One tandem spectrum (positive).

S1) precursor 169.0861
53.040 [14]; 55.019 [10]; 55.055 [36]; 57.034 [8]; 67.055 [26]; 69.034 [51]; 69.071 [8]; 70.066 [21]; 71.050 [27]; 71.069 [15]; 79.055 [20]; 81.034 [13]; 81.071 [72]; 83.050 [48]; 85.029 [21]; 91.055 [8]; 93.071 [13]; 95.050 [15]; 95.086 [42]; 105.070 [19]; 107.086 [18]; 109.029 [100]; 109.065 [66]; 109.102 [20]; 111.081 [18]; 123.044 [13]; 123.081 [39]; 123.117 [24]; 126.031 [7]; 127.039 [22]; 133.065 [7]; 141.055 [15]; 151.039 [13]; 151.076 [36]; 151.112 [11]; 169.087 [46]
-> Losses from the precursor: H2O to 151.076, CH2O2 to 123.081, C2H4O2 to 109.065, C2H2O3 to 95.086. Small ions: 151.076 C9H11O2+, 141.055 C7H9O3+, 127.039 C6H7O3+, 123.081 C8H11O+, 123.044 C7H7O2+, 111.081 C7H11O+, 109.102 C8H13+, 109.065 C7H9O+, 109.029 C6H5O2+, 107.086 C8H11+, 105.070 C8H9+, 95.086 C7H11+, 95.050 C6H7O+, 93.071 C7H9+. CE 27.5.

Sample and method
Organism listed for the study: Biancaea decapetala
Acquired on: Q Exactive
Title: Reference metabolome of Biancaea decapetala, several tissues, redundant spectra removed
